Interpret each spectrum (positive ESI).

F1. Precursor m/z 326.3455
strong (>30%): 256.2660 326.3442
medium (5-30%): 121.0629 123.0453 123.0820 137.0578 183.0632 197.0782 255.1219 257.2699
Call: Ion C21H44NO+, likely [M+H]+ of C21H43NO; structure open. Observed at 8.9 min.

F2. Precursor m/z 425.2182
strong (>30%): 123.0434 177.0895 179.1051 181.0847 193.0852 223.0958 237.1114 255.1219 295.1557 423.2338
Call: Ion C20H34NaO8+, likely [M+Na]+ of C20H34O8; structure open. (p = 0.89). Observed at 11.0 min.
Peak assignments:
  177.0895 = C9H14NaO2+
  179.1051 = C9H16NaO2+
  181.0847 = C8H14NaO3+

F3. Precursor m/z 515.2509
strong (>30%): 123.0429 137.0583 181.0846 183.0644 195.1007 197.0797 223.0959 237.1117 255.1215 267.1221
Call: Best ion formula, uncertain: C23H40NaO11+. A better scan would help confirm this. (p = 0.69). Observed at 10.8 min.
Peak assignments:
  181.0846 = C8H14NaO3+
  183.0644 = C7H12NaO4+

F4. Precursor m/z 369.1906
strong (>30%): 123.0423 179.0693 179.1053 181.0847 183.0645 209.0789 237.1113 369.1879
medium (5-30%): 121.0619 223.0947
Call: Best ion formula, uncertain: C19H29O7+. A better scan would help confirm this. Observed at 11.1 min.

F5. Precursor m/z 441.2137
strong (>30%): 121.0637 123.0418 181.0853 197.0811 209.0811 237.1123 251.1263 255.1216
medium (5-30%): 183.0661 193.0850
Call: Best ion formula, uncertain: C20H34NaO9+. A better scan would help confirm this. (p = 0.80). Observed at 10.8 min.
Peak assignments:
  121.0637 = C6H10NaO+
  193.0850 = C9H14NaO3+
  251.1263 = C12H20NaO4+

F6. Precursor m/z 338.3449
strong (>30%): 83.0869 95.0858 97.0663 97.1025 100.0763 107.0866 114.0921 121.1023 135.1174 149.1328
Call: Ion C22H44NO+, likely [M+H]+ of C22H43NO; structure open. Class: Fatty Acyls. (p = 0.94). Observed at 10.1 min.
Peak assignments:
  83.0869 = C6H11+
  95.0858 = C7H11+
  97.0663 = C6H9O+
  97.1025 = C7H13+
  100.0763 = C5H10NO+
  107.0866 = C8H11+
  114.0921 = C6H12NO+
  121.1023 = C9H13+
  135.1174 = C10H15+
  149.1328 = C11H17+

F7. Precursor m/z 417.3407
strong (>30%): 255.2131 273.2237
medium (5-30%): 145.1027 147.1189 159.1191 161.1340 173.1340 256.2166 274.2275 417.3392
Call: Likely Tigogenin, CC1CCC2(OC1)OC1CC3C4CCC5CC(O)CCC5(C)C4CCC3(C)C1C2C or a close isomer (C27H44O3, [M+H]+). Class: Prenol lipids. (p = 0.79). Observed at 8.4 min.
Structure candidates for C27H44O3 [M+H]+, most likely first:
  0.28 Tigogenin, CC1CCC2(OC1)OC1CC3C4CCC5CC(O)CCC5(C)C4CCC3(C)C1C2C
  0.07 CC1CCC2(OC1)OC1CC3C4CCC5CCCCC5(C)C4CC(O)C3(C)C1C2C
  0.06 CC1CCC2(OC1)OC1CC3C4CCC5CCC(O)CC5(C)C4CCC3(C)C1C2C
  0.06 CC1=C(CCC(C)CO)OC2CC3C4CCC5CC(O)CCC5(C)C4CCC3(C)C12
  0.04 CC1COC(C2OC3CC4C5CCC6CC(O)CCC6(C)C5CCC4(C)C3C2C)C1
  0.49 not listed
Peak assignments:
  145.1027 = C11H13+
  147.1189 = C11H15+
  159.1191 = C12H15+
  161.1340 = C12H17+
  173.1340 = C13H17+
  255.2131 = C19H27+
  273.2237 = C19H29O+
  417.3392 = C27H45O3+ (precursor)

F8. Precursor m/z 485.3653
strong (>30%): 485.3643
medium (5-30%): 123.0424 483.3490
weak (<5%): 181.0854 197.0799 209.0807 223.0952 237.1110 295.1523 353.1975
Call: Best ion formula, uncertain: C29H50NaO4+. This ion alone may not settle the call. (p = 0.82). Observed at 9.3 min.
Peak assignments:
  223.0952 = C10H16NaO4+
  485.3643 = C29H50NaO4+ (precursor)

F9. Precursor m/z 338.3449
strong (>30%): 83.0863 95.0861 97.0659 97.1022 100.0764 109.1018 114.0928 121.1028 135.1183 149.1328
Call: A weak lead: FA 22:1 amide, C22H43NO, [M+H]+. (p = 0.50). Observed at 9.6 min.
Peak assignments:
  83.0863 = C6H11+
  95.0861 = C7H11+
  97.0659 = C6H9O+
  97.1022 = C7H13+
  100.0764 = C5H10NO+
  109.1018 = C8H13+
  114.0928 = C6H12NO+
  121.1028 = C9H13+
  135.1183 = C10H15+
  149.1328 = C11H17+

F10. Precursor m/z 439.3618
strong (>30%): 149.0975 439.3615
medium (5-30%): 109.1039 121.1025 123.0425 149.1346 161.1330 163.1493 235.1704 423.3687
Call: Ion C30H47O2+, likely [M+H]+ of C30H46O2; structure open. A better scan would help confirm this. (p = 0.73). Observed at 9.0 min.
Structure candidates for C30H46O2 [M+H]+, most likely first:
  0.05 Olean-12-ene-3,11-dione, CC1(C)CCC2(C)CCC3(C)C(=CC(=O)C4C5(C)CCC(=O)C(C)(C)C5CCC43C)C2C1
  0.05 CC1CCC2(C)CCC3(C)C(=CC(=O)C4C5(C)CCC(=O)C(C)(C)C5CCC43C)C2C1C
  0.90 not listed
Peak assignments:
  109.1039 = C8H13+
  121.1025 = C9H13+
  149.0975 = C10H13O+
  149.1346 = C11H17+
  161.1330 = C12H17+
  163.1493 = C12H19+
  235.1704 = C15H23O2+
  439.3615 = C30H47O2+ (precursor)

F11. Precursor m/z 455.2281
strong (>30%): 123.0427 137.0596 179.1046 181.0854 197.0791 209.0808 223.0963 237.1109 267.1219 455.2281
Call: Best ion formula, uncertain: C21H36NaO9+. A better scan would help confirm this. (p = 0.78). Observed at 10.4 min.
Peak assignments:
  179.1046 = C9H16NaO2+
  455.2281 = C21H36NaO9+ (precursor)

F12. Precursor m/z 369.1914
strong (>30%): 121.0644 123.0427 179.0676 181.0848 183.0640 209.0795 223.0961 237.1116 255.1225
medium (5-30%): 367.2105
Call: Best ion formula, uncertain: C19H29O7+. A better scan would help confirm this. Observed at 10.9 min.

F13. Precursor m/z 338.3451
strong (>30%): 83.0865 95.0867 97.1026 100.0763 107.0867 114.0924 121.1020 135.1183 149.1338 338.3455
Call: A weak lead: FA 22:1 amide, C22H43NO, [M+H]+. (p = 0.50). Observed at 9.1 min.
Peak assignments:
  83.0865 = C6H11+
  95.0867 = C7H11+
  97.1026 = C7H13+
  100.0763 = C5H10NO+
  107.0867 = C8H11+
  114.0924 = C6H12NO+
  121.1020 = C9H13+
  135.1183 = C10H15+
  149.1338 = C11H17+
  338.3455 = C22H44NO+ (precursor)

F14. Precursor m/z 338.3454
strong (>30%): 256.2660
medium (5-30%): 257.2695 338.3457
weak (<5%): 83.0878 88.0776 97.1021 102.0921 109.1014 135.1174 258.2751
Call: Best ion formula, uncertain: C22H44NO+. A better scan would help confirm this. (p = 0.59). Observed at 9.0 min.
Structure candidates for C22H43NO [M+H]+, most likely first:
  0.39 N-cyclohexylhexadecanamide, CCCCCCCCCCCCCCCC(=O)NC1CCCCC1
  0.61 not listed
Peak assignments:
  256.2660 = C16H34NO+ (loss of C6H10)
  338.3457 = C22H44NO+ (precursor)

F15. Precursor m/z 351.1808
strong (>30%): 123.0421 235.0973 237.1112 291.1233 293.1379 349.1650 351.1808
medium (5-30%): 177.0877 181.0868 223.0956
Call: Ion C17H28NaO6+, likely [M+Na]+ of C17H28O6; structure open. (p = 0.80). Observed at 10.6 min.
Peak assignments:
  235.0973 = C11H16NaO4+
  291.1233 = C14H20NaO5+ (loss of C3H8O)
  351.1808 = C17H28NaO6+ (precursor)

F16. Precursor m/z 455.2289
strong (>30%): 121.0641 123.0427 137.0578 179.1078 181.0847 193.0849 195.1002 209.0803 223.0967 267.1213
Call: Best ion formula, uncertain: C21H36NaO9+. A better scan would help confirm this. (p = 0.79). Observed at 11.0 min.
Peak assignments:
  181.0847 = C8H14NaO3+
  193.0849 = C9H14NaO3+
  267.1213 = C12H20NaO5+

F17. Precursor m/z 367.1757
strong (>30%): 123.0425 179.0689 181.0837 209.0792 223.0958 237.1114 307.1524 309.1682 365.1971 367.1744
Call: Ion C17H28NaO7+, likely [M+Na]+ of C17H28O7; structure open. A better scan would help confirm this. (p = 0.75). Observed at 11.0 min.
Peak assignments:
  181.0837 = C8H14NaO3+
  307.1524 = C15H24NaO5+ (loss of C2H4O2)
  309.1682 = C15H26NaO5+ (loss of C2H2O2)
  367.1744 = C17H28NaO7+ (precursor)

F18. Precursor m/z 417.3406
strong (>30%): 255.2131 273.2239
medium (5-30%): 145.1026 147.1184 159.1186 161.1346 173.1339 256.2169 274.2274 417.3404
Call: Likely Tigogenin, CC1CCC2(OC1)OC1CC3C4CCC5CC(O)CCC5(C)C4CCC3(C)C1C2C or a close isomer (C27H44O3, [M+H]+). Class: Prenol lipids. (p = 0.79). Observed at 8.4 min.
Structure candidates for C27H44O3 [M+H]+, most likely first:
  0.28 Tigogenin, CC1CCC2(OC1)OC1CC3C4CCC5CC(O)CCC5(C)C4CCC3(C)C1C2C
  0.07 CC1CCC2(OC1)OC1CC3C4CCC5CCCCC5(C)C4CC(O)C3(C)C1C2C
  0.06 CC1CCC2(OC1)OC1CC3C4CCC5CCC(O)CC5(C)C4CCC3(C)C1C2C
  0.06 CC1=C(CCC(C)CO)OC2CC3C4CCC5CC(O)CCC5(C)C4CCC3(C)C12
  0.04 CC1COC(C2OC3CC4C5CCC6CC(O)CCC6(C)C5CCC4(C)C3C2C)C1
  0.49 not listed
Peak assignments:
  145.1026 = C11H13+
  147.1184 = C11H15+
  159.1186 = C12H15+
  161.1346 = C12H17+
  173.1339 = C13H17+
  255.2131 = C19H27+
  273.2239 = C19H29O+
  417.3404 = C27H45O3+ (precursor)

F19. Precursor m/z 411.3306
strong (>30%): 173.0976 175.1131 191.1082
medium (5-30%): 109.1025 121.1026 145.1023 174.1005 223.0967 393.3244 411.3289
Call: Best ion formula, uncertain: C28H43O2+. A better scan would help confirm this. (p = 0.74). Observed at 8.3 min.
Structure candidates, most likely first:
  0.30 Ergosterol peroxide, CC(C)C(C)C=CC(C)C1CCC2C1(C)CCC1C23C=CC2(CC(O)CCC12C)OO3 as [M+H-H2O]+
  0.03 cyathisterone, CC(C)C(C)C=CC(C)C1CCC2C3=CC(=O)C4CC(=O)CCC4(C)C3CCC21C as [M+H]+
  0.03 (6alpha,22E)-6-Hydroxy-4,7,22-ergostatrien-3-one, CC(C)C(C)C=CC(C)C1CCC2C3=CC(O)C4=CC(=O)CCC4(C)C3CCC21C as [M+H]+
  0.64 not listed
Peak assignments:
  109.1025 = C8H13+
  121.1026 = C9H13+
  145.1023 = C11H13+
  173.0976 = C12H13O+
  175.1131 = C12H15O+
  191.1082 = C12H15O2+
  411.3289 = C28H43O2+ (precursor)

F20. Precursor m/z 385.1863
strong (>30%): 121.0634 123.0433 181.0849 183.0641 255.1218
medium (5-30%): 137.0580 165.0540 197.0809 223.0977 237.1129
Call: Best ion formula, uncertain: C17H30NaO8+. (p = 0.60). Observed at 10.4 min.
Peak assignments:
  121.0634 = C6H10NaO+
  181.0849 = C8H14NaO3+
  183.0641 = C7H12NaO4+
  223.0977 = C10H16NaO4+

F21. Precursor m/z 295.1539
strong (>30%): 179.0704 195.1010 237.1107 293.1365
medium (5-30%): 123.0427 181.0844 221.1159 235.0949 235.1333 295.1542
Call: Best ion formula, uncertain: C14H24NaO5+. (p = 0.80). Observed at 11.1 min.
Structure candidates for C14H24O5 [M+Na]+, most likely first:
  0.16 1,2-bis[(4S)-2,2-dimethyl-1,3-dioxolan-4-yl]but-3-en-2-ol, C=CC(O)(CC1COC(C)(C)O1)C1COC(C)(C)O1
  0.84 not listed
Peak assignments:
  181.0844 = C8H14NaO3+
  221.1159 = C11H18NaO3+ (loss of C3H6O2)
  235.0949 = C11H16NaO4+ (loss of C3H8O)
  235.1333 = C12H20NaO3+ (loss of C2H4O2)
  295.1542 = C14H24NaO5+ (precursor)

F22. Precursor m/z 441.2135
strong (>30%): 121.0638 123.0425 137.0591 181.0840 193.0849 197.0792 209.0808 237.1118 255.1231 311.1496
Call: Ion C20H34NaO9+, likely [M+Na]+ of C20H34O9; structure open. A better scan would help confirm this. (p = 0.73). Observed at 10.3 min.
Peak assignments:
  181.0840 = C8H14NaO3+
  193.0849 = C9H14NaO3+

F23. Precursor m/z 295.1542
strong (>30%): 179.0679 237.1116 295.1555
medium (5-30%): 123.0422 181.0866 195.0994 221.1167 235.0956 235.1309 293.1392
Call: Best ion formula, uncertain: C14H24NaO5+. (p = 0.80). Observed at 10.5 min.
Structure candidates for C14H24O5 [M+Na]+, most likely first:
  0.16 1,2-bis[(4S)-2,2-dimethyl-1,3-dioxolan-4-yl]but-3-en-2-ol, C=CC(O)(CC1COC(C)(C)O1)C1COC(C)(C)O1
  0.84 not listed
Peak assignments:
  235.0956 = C11H16NaO4+ (loss of C3H8O)
  235.1309 = C12H20NaO3+ (loss of C2H4O2)
  295.1555 = C14H24NaO5+ (precursor)

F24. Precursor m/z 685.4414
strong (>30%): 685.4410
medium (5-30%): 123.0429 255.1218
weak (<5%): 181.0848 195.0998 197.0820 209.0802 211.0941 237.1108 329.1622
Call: Best ion formula, uncertain: C42H63NaO4P+. This ion alone may not settle the call. Observed at 10.9 min.

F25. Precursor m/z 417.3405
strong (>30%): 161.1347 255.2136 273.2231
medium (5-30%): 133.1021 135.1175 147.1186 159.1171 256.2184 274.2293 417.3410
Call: Likely Tigogenin, CC1CCC2(OC1)OC1CC3C4CCC5CC(O)CCC5(C)C4CCC3(C)C1C2C or a close isomer (C27H44O3, [M+H]+). Class: Prenol lipids. (p = 0.79). Observed at 8.3 min.
Structure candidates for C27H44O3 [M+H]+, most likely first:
  0.28 Tigogenin, CC1CCC2(OC1)OC1CC3C4CCC5CC(O)CCC5(C)C4CCC3(C)C1C2C
  0.07 CC1CCC2(OC1)OC1CC3C4CCC5CCCCC5(C)C4CC(O)C3(C)C1C2C
  0.06 CC1CCC2(OC1)OC1CC3C4CCC5CCC(O)CC5(C)C4CCC3(C)C1C2C
  0.06 CC1=C(CCC(C)CO)OC2CC3C4CCC5CC(O)CCC5(C)C4CCC3(C)C12
  0.04 CC1COC(C2OC3CC4C5CCC6CC(O)CCC6(C)C5CCC4(C)C3C2C)C1
  0.49 not listed
Peak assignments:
  133.1021 = C10H13+
  135.1175 = C10H15+
  147.1186 = C11H15+
  159.1171 = C12H15+
  161.1347 = C12H17+
  255.2136 = C19H27+
  273.2231 = C19H29O+
  417.3410 = C27H45O3+ (precursor)

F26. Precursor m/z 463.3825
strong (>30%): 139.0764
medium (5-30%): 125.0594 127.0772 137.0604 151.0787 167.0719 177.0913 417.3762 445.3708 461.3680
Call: Best ion formula, uncertain: C29H51O4+. A better scan would help confirm this. (p = 0.86). Observed at 9.3 min.
Structure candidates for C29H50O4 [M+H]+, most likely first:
  0.13 Alpha-Tocospiro A, CC(=O)C1(O)C(C)=C(C)C(=O)C12CCC(C)(CCCC(C)CCCC(C)CCCC(C)C)O2
  0.04 CC(=O)C12OC(C)(CCCC(C)CCCC(C)CCCC(C)C)CCC1(O)C(=O)C(C)=C2C
  0.03 (3beta,22R,23R,24S)-3,22,23-Trihydroxystigmastan-6-one, CCC(C(C)C)C(O)C(O)C(C)C1CCC2C3CC(=O)C4CC(O)CCC4(C)C3CCC12C
  0.80 not listed
Peak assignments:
  125.0594 = C7H9O2+
  127.0772 = C7H11O2+
  139.0764 = C8H11O2+
  167.0719 = C9H11O3+
  177.0913 = C11H13O2+
  417.3762 = C28H49O2+ (loss of CH2O2)
  445.3708 = C29H49O3+ (loss of H2O)

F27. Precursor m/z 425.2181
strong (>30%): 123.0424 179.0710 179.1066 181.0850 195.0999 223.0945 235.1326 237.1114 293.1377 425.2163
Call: Ion C20H34NaO8+, likely [M+Na]+ of C20H34O8; structure open. A better scan would help confirm this. (p = 0.86). Observed at 10.5 min.
Peak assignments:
  181.0850 = C8H14NaO3+
  223.0945 = C10H16NaO4+
  293.1377 = C14H22NaO5+
  425.2163 = C20H34NaO8+ (precursor)

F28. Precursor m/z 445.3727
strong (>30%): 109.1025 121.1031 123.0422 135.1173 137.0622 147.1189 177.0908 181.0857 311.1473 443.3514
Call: Best ion formula, uncertain: C29H49O3+. A better scan would help confirm this. (p = 0.56). Observed at 8.6 min.
Peak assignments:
  109.1025 = C8H13+
  121.1031 = C9H13+
  135.1173 = C10H15+
  147.1189 = C11H15+
  177.0908 = C11H13O2+
  181.0857 = C10H13O3+

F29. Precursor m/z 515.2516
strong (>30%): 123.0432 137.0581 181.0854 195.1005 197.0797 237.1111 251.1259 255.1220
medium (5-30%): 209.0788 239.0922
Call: Best ion formula, uncertain: C23H40NaO11+. A better scan would help confirm this. (p = 0.51). Observed at 10.3 min.
Peak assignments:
  251.1259 = C12H20NaO4+

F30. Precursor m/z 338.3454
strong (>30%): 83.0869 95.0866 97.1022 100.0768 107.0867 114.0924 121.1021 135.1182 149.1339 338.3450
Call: Ion C22H44NO+, likely [M+H]+ of C22H43NO; structure open. Class: Fatty Acyls. (p = 0.97). Observed at 9.1 min.
Peak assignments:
  83.0869 = C6H11+
  95.0866 = C7H11+
  97.1022 = C7H13+
  100.0768 = C5H10NO+
  107.0867 = C8H11+
  114.0924 = C6H12NO+
  121.1021 = C9H13+
  135.1182 = C10H15+
  149.1339 = C11H17+
  338.3450 = C22H44NO+ (precursor)

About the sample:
Organism or sample type: Ceratotherium simum simum
Instrument: maXis
Study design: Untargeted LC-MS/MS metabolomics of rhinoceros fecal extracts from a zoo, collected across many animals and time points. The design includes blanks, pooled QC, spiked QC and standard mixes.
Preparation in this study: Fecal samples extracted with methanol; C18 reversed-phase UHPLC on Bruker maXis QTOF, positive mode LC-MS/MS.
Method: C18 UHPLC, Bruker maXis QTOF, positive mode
Material: feces
Extract: methanol
Project: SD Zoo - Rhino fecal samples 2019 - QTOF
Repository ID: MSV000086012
